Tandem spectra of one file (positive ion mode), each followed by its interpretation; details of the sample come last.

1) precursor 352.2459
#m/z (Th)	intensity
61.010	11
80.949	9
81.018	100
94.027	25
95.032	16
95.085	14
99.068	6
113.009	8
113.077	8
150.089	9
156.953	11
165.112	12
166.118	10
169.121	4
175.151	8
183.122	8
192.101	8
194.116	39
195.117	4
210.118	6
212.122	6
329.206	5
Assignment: Ion C18H35NNaO4+, likely [M+Na]+ of C18H35NO4; structure open. tR 1121 s.
Fragment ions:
- m/z 81.018 CH5O4+
- m/z 94.027 C3H5NNaO+
- m/z 95.085 C7H11+
- m/z 150.089 C7H13NNaO+
- m/z 165.112 C7H17O4+
- m/z 194.116 C9H17NNaO2+
Structure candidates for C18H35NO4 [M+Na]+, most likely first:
- CCCCCCCCC1OOC(CCCCCCCC(N)=O)O1 (in silico), p=19%
- none of these, p=81%

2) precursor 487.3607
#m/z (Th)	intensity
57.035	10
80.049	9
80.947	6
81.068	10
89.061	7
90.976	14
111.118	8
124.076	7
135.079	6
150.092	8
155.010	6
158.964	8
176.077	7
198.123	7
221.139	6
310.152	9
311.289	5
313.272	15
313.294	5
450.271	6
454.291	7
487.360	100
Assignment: Fragments with one fitting formula: 150.092 C9H12NO+, 124.076 C7H10NO+, 80.049 C5H6N+. tR 1121 s.

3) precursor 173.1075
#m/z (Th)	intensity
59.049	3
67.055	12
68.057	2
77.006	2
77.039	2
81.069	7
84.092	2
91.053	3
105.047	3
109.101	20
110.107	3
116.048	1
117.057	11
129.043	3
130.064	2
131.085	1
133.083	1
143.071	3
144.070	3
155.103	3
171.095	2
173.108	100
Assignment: Best ion formula, uncertain: C11H13N2+. tR 1119 s.

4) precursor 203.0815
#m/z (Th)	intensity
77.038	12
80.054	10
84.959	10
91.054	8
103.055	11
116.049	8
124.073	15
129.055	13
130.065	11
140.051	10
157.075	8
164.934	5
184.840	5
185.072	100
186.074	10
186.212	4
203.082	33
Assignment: [M+H]+ of C11H10N2O2, probably Vasicinone, O=c1c2ccccc2nc2n1CCC2O. Likely class: Diazanaphthalenes. This scan alone may not settle the call. tR 1120 s.
Fragment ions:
- m/z 77.038 C6H5+ phenyl
- m/z 91.054 C7H7+
- m/z 116.049 C8H6N+ (loss of C3H5NO2)
- m/z 130.065 C9H8N+ (loss of C2H3NO2)
- m/z 185.072 C11H9N2O+ (loss of H2O)
- m/z 203.082 C11H11N2O2+ (precursor)
Structure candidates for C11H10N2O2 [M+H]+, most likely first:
- Vasicinone, O=c1c2ccccc2nc2n1CCC2O, p=81%
- none of these, p=19%

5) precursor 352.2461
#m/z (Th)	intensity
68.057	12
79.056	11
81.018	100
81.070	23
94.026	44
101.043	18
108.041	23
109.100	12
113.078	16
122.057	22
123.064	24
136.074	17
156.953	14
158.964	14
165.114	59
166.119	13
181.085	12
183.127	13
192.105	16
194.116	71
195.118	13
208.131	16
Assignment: Ion C18H35NNaO4+, likely [M+Na]+ of C18H35NO4; structure open. This scan alone may not settle the call. tR 1122 s.
Fragment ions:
- m/z 81.018 CH5O4+
- m/z 81.070 C6H9+
- m/z 94.026 C3H5NNaO+
- m/z 108.041 C4H7NNaO+
- m/z 136.074 C6H11NNaO+
- m/z 181.085 C10H13O3+
- m/z 194.116 C9H17NNaO2+
- m/z 208.131 C10H19NNaO2+
Structure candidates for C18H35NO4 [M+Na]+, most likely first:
- CCCCCCCCC1OOC(CCCCCCCC(N)=O)O1 (in silico), p=14%
- none of these, p=86%

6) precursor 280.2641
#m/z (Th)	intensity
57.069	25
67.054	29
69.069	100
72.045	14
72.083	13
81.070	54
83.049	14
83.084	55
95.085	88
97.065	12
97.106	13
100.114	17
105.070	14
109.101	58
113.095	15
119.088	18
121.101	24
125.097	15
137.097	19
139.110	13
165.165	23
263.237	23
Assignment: Tentatively the lipid FA 18:2 amide (C18H33NO, [M+H]+). tR 1121 s.
Fragment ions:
- m/z 57.069 C4H9+
- m/z 67.054 C5H7+
- m/z 69.069 C5H9+
- m/z 72.045 C3H6NO+
- m/z 81.070 C6H9+
- m/z 83.049 C5H7O+
- m/z 95.085 C7H11+
- m/z 97.065 C6H9O+
- m/z 105.070 C8H9+
- m/z 109.101 C8H13+
- m/z 121.101 C9H13+
- m/z 165.165 C12H21+
- m/z 263.237 C18H31O+ (loss of NH3)

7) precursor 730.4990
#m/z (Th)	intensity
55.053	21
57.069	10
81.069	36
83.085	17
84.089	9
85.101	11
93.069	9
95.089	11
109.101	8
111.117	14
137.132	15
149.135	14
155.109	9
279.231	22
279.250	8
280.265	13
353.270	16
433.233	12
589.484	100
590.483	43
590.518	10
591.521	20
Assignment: Tentatively the lipid PE 32:0;O (C37H74NO9P, [M+Na]+). tR 1123 s.
Fragment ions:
- m/z 57.069 C4H9+
- m/z 83.085 C6H11+
- m/z 85.101 C6H13+
- m/z 109.101 C8H13+
- m/z 111.117 C8H15+
- m/z 137.132 C10H17+
- m/z 279.231 C16H32NaO2+
- m/z 353.270 C21H37O4+
- m/z 433.233 C19H39NaO7P+

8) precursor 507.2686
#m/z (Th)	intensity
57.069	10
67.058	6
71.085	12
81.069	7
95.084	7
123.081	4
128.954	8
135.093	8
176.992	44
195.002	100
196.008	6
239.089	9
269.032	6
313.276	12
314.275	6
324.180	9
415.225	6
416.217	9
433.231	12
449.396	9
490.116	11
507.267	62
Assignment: Probably LPG 16:0, C22H45O9P, as [M+Na]+. tR 1122 s.
Fragment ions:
- m/z 57.069 C4H9+
- m/z 71.085 C5H11+
- m/z 176.992 C3H7NaO5P+
- m/z 195.002 C3H9NaO6P+
- m/z 415.225 C21H36O6P+ (loss of CH9NaO3)
- m/z 507.267 C22H45NaO9P+ (precursor)

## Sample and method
Source: Pseudomonas aeruginosa
Acquired on: timsTOF Pro
Sample metadata: extract: methanol; method: reversed-phase C18 LC-MS, ESI positive, timsTOF Pro; medium: LB medium; time: grown to OD600 about 2; strain: isolate CH4591; material: bacterial cell pellet
Dataset: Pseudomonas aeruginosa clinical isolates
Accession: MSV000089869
